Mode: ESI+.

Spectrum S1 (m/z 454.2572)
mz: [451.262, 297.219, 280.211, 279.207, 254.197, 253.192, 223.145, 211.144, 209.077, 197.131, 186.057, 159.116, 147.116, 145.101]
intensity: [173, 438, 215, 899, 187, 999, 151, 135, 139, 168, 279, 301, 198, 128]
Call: Best ion formula, uncertain: C24H40NO5S+. This scan alone may not settle the call. (p = 0.70). tR 4.6 min.
Annotated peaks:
  145.101: C11H13+
  147.116: C11H15+
  159.116: C12H15+
  197.131: C15H17+
  253.192: C19H25+
  297.219: C21H29O+

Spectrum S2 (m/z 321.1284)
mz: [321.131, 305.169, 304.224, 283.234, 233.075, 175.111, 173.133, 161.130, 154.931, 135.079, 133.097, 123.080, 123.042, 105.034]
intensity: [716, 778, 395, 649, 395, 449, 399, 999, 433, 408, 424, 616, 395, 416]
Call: Best ion formula, uncertain: C17H21O6+. This scan alone may not settle the call. Some main peaks are unassigned, so the spectrum may be mixed. tR 4.1 min.

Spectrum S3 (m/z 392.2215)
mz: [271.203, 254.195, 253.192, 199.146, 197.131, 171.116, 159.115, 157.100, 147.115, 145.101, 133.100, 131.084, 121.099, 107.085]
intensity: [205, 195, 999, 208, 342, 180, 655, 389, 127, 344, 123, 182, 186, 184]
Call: Candidate ion formulas, none certain: C25H30NO3+, score 0.67; C17H34N3O5S+, score 0.09. If C25H30NO3+: peaks explained: 271.203 C19H27O+, 253.192 C19H25+, 199.146 C15H19+, 197.131 C15H17+, 171.116 C13H15+, 159.115 C12H15+, 157.100 C12H13+, 147.115 C11H15+, 145.101 C11H13+, 133.100 C10H13+, 131.084 C10H11+, 121.099 C9H13+, 107.085 C8H11+. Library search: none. tR 4.0 min.

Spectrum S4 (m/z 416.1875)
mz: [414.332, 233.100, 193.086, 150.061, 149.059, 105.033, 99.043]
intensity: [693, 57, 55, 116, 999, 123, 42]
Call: Likely formula C19H26O9 ([M+NH4]+, ion C19H30NO9+). Class: Benzene and substituted derivatives. (p = 0.89). tR 4.5 min.
Annotated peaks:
  99.043: C5H7O2+
  105.033: C7H5O+
  149.059: C9H9O2+
  193.086: C11H13O3+
  233.100: C10H17O6+
Chance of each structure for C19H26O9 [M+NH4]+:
  O=C(CCC(=O)OCCOCCOC(=O)c1ccccc1)OCCOCCO (in silico): 21%
  other: 79%

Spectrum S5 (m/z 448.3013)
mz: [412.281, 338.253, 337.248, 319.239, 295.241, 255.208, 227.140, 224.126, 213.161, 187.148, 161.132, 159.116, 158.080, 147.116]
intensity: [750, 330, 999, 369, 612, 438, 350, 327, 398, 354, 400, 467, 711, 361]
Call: The ion is C26H42NO5+. Class: Steroids and steroid derivatives. (p = 1.00). tR 4.2 min.
Annotated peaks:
  147.116: C11H15+
  158.080: C7H12NO3+
  159.116: C12H15+
  161.132: C12H17+
  187.148: C14H19+
  213.161: C16H21+
  224.126: C12H18NO3+
  295.241: C22H31+
  319.239: C24H31+
  412.281: C26H38NO3+ (loss of 2 H2O)

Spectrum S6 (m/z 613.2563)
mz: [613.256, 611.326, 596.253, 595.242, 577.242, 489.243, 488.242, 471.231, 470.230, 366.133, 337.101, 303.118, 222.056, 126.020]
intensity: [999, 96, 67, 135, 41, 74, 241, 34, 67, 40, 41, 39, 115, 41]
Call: Mass differences fit H2O to 595.242, 2 H2O to 577.242. Candidate ion formulas, none certain: C35H37N2O8+, score 0.29. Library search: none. tR 3.8 min.

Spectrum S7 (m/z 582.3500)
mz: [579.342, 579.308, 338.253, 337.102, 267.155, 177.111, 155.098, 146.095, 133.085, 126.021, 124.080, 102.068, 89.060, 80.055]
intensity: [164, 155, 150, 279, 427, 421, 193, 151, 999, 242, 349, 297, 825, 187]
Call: Small ions: 89.060 C4H9O2+. Commonly read as 89.060 (polyethylene glycol unit), though other structures fit. No formula scored well. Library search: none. tR 4.1 min.

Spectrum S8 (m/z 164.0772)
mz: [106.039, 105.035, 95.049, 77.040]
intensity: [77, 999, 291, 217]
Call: The ion is C10H11O2+. The selected precursor is its M+1 isotope peak. (p = 0.95). tR 4.5 min.

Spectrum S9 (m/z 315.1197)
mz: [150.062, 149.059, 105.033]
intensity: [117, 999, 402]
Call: Tentatively Diethylene glycol dibenzoate, O=C(OCCOCCOC(=O)c1ccccc1)c1ccccc1 (C18H18O5, [M+H]+). This scan alone may not settle the call. (p = 0.68). tR 4.3 min.
Annotated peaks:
  105.033: C7H5O+
  149.059: C9H9O2+
Chance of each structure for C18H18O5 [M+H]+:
  Diethylene glycol dibenzoate, O=C(OCCOCCOC(=O)c1ccccc1)c1ccccc1: 68%
  other: 32%

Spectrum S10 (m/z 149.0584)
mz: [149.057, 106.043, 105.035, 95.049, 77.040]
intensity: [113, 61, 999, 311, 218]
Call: The ion is C9H9O2+. Some main peaks are unassigned, so the spectrum may be mixed. tR 4.6 min.

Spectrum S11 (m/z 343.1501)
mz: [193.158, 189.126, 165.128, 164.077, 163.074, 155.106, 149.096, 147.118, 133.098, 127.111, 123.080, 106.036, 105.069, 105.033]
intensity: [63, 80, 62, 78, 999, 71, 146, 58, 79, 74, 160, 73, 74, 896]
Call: [M+H]+ of C20H22O5; a weak lead is Di(propylene glycol) dibenzoate, CC(COCC(C)OC(=O)c1ccccc1)OC(=O)c1ccccc1 or something close to it. Class: Benzene and substituted derivatives. (p = 0.61). tR 4.3 min.
Annotated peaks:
  105.033: C7H5O+
  105.069: C8H9+
  123.080: C8H11O+
  127.111: C8H15O+
  147.118: C11H15+
  149.096: C10H13O+
  155.106: C9H15O2+
  163.074: C10H11O2+
  165.128: C11H17O+
  189.126: C13H17O+
Chance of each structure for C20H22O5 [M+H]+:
  Di(propylene glycol) dibenzoate, CC(COCC(C)OC(=O)c1ccccc1)OC(=O)c1ccccc1: 47%
  3-(3-benzoyloxypropoxy)propyl benzoate, O=C(OCCCOCCCOC(=O)c1ccccc1)c1ccccc1: 5%
  2-(2-benzoyloxypropoxy)propyl benzoate, CC(COC(=O)c1ccccc1)OCC(C)OC(=O)c1ccccc1: 5%
  other: 43%

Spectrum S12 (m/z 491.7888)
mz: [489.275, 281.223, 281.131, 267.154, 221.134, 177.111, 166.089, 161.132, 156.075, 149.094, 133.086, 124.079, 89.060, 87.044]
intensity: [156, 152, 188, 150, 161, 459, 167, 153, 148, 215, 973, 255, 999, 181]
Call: Small ions: 89.060 C4H9O2+, 87.044 C4H7O2+. Commonly read as 89.060 (polyethylene glycol unit), though other structures fit. No formula scored well. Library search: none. tR 3.9 min.

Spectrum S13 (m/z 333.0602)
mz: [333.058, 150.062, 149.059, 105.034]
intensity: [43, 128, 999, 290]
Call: Likely Sulfadimethoxine, COc1cc(NS(=O)(=O)c2ccc(N)cc2)nc(OC)n1 (C12H14N4O4S, [M+Na]+). Class: Benzene and substituted derivatives. Another ion of the same compound would help confirm this. (p = 0.73). tR 3.9 min.
Annotated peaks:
  105.034: C7H5O+

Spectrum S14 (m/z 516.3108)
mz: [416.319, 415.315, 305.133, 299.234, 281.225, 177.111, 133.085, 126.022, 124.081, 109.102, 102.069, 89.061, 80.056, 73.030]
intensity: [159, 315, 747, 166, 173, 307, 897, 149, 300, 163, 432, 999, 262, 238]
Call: Best ion formula, uncertain: C26H46NO9+. This scan alone may not settle the call. (p = 0.70). tR 3.9 min.
Annotated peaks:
  73.030: C3H5O2+
  89.061: C4H9O2+
  109.102: C8H13+
  133.085: C6H13O3+
  177.111: C8H17O4+
  281.225: C21H29+

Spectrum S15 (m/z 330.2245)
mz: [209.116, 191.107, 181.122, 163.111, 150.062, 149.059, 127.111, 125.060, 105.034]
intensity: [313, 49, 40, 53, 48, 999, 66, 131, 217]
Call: Likely formula C17H28O5 ([M+NH4]+, ion C17H32NO5+). This scan alone may not settle the call. (p = 0.75). tR 4.3 min.
Annotated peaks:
  105.034: C7H5O+
  125.060: C7H9O2+
  127.111: C8H15O+
  149.059: C9H9O2+
  163.111: C11H15O+
  181.122: C11H17O2+

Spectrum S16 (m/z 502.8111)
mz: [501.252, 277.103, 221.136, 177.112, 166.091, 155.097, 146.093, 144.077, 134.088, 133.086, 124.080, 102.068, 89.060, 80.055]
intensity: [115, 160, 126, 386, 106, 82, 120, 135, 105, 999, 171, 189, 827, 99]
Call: Small ions: 89.060 C4H9O2+. Commonly read as 89.060 (polyethylene glycol unit), though other structures fit. No formula scored well. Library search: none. tR 3.9 min.

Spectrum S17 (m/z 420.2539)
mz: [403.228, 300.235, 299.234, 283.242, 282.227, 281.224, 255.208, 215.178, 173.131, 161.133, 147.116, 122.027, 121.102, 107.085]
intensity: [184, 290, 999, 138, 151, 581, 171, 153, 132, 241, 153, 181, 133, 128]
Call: Likely formula C24H37NO3S ([M+H]+, ion C24H38NO3S+). (p = 0.89). tR 4.0 min.
Annotated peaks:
  107.085: C8H11+
  121.102: C9H13+
  122.027: C3H8NO2S+
  147.116: C11H15+
  161.133: C12H17+
  173.131: C13H17+
  215.178: C16H23+
  255.208: C19H27+
  281.224: C21H29+
  283.242: C21H31+
  299.234: C21H31O+
  403.228: C24H35O3S+ (loss of NH3)

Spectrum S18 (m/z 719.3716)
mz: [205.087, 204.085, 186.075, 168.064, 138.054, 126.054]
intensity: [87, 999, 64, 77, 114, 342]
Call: Best ion formula, uncertain: C34H59N2O12S+. (p = 0.50). tR 4.3 min.
Annotated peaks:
  126.054: C6H8NO2+
  138.054: C7H8NO2+
  168.064: C8H10NO3+
  186.075: C8H12NO4+

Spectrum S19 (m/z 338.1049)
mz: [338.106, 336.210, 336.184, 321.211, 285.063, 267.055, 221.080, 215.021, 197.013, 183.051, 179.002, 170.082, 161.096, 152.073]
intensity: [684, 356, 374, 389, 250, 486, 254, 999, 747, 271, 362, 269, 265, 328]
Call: No formula scored well. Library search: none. tR 3.8 min.

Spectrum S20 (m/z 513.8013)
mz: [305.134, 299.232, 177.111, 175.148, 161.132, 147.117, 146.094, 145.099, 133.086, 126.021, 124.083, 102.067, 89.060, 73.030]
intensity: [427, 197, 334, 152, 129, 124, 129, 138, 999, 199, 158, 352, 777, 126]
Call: Small ions: 89.060 C4H9O2+, 73.030 C3H5O2+. Commonly read as 89.060 (polyethylene glycol unit), though other structures fit. No formula scored well. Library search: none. tR 3.9 min.

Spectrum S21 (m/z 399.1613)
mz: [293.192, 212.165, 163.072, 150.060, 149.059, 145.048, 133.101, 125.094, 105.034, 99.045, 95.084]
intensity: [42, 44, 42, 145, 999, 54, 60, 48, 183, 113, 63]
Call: Likely formula C19H26O9 ([M+H]+, ion C19H27O9+). Class: Benzene and substituted derivatives. (p = 0.86). tR 4.5 min.
Annotated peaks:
  95.084: C7H11+
  99.045: C5H7O2+
  105.034: C7H5O+
  125.094: C8H13O+
  133.101: C10H13+
  149.059: C9H9O2+
Chance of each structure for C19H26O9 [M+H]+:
  O=C(O)CCC(=O)OCCOCCOCCOCCOC(=O)c1ccccc1 (in silico): 20%
  other: 80%

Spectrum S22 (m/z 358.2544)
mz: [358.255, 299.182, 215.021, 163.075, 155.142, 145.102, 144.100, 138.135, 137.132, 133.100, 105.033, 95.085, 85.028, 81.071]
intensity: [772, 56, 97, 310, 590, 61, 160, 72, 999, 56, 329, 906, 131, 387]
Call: Likely formula C19H35NO5 ([M+H]+, ion C19H36NO5+). (p = 0.77). tR 4.6 min.
Annotated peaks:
  81.071: C6H9+
  85.028: C4H5O2+
  95.085: C7H11+
  105.033: C7H5O+
  133.100: C10H13+
  137.132: C10H17+
  144.100: C7H14NO2+
  155.142: C10H19O+
  163.075: C10H11O2+
  299.182: C16H27O5+ (loss of C3H9N)
  358.255: C19H36NO5+ precursor

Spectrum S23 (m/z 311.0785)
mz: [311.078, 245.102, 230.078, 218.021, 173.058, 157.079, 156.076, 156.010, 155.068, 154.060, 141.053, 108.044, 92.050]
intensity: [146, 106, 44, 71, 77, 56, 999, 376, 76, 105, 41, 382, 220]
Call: Likely Sulfadimethoxine, COc1cc(NS(=O)(=O)c2ccc(N)cc2)nc(OC)n1 (C12H14N4O4S, [M+H]+). Class: Benzene and substituted derivatives. (p = 0.79). tR 3.9 min.
Annotated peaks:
  92.050: C6H6N+
  108.044: C6H6NO+
  154.060: C6H8N3O2+
  156.010: C6H6NO2S+
  156.076: C6H10N3O2+
  245.102: C12H13N4O2+ (loss of H2O2S)
  311.078: C12H15N4O4S+ precursor
Chance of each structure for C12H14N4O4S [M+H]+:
  Sulfadimethoxine, COc1cc(NS(=O)(=O)c2ccc(N)cc2)nc(OC)n1: 79%
  sulphamoprine, COc1cc(OC)nc(NS(=O)(=O)c2ccc(N)cc2)n1: 9%
  Sulfadoxine, COc1ncnc(NS(=O)(=O)c2ccc(N)cc2)c1OC: 5%
  other: 7%

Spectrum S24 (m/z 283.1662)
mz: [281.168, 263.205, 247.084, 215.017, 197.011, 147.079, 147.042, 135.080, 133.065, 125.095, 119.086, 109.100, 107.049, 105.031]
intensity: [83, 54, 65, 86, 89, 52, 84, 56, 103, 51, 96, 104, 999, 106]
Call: Best ion formula, uncertain: C19H23O2+. This scan alone may not settle the call. (p = 0.77). tR 4.2 min.
Annotated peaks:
  107.049: C7H7O+
  109.100: C8H13+
  119.086: C9H11+
  125.095: C8H13O+
  133.065: C9H9O+
  135.080: C9H11O+
  147.079: C10H11O+

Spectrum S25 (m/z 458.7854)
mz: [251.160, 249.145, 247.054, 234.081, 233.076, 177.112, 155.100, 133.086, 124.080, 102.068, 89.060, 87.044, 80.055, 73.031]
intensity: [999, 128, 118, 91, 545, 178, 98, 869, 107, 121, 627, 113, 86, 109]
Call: Small ions: 89.060 C4H9O2+, 87.044 C4H7O2+. Commonly read as 89.060 (polyethylene glycol unit), though other structures fit. No formula scored well. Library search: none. tR 3.8 min.

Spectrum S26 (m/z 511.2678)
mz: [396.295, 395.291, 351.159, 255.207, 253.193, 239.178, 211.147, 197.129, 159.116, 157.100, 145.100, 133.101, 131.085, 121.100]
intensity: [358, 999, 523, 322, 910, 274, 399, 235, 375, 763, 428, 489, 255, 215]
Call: Likely formula C27H42O7S ([M+H]+, ion C27H43O7S+). Class: Steroids and steroid derivatives. (p = 0.75). tR 4.5 min.
Annotated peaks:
  121.100: C9H13+
  131.085: C10H11+
  133.101: C10H13+
  145.100: C11H13+
  157.100: C12H13+
  159.116: C12H15+
  211.147: C16H19+
  239.178: C18H23+
  253.193: C19H25+
  351.159: C19H27O4S+

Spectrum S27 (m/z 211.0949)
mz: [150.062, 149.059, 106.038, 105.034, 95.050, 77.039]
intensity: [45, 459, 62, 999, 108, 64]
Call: Likely 2-(2-Hydroxyethoxy)ethyl benzoate, O=C(OCCOCCO)c1ccccc1 (C11H14O4, [M+H]+). Class: Benzene and substituted derivatives. (p = 0.75). tR 4.0 min.
Annotated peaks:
  77.039: C6H5+ phenyl
  95.050: C6H7O+
  105.034: C7H5O+ benzoyl
  149.059: C9H9O2+ (loss of C2H6O2)
Chance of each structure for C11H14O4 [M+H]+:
  2-(2-Hydroxyethoxy)ethyl benzoate, O=C(OCCOCCO)c1ccccc1: 75%
  other: 25%

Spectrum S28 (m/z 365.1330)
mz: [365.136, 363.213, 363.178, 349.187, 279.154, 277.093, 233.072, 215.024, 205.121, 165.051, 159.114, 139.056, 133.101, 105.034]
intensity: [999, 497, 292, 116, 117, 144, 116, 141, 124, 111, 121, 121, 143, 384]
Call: Best ion formula, uncertain: C20H22NaO5+. This scan alone may not settle the call. tR 4.0 min.

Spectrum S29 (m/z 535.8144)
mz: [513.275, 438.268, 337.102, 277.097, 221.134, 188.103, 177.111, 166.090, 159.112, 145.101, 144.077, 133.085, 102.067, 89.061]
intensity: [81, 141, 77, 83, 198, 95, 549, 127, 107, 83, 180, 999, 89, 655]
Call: Small ions: 89.061 C4H9O2+. Commonly read as 89.061 (polyethylene glycol unit), though other structures fit. No formula scored well. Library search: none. tR 3.9 min.

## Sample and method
Sample origin: Homo sapiens
Mass spectrometer: maXis
Preparation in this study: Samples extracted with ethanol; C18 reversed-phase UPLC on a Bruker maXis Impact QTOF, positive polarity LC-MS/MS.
Clinical group: healthy late preterm infant
Method: C18 RP-UPLC maXis Impact positive mode
Material: feces
Tags: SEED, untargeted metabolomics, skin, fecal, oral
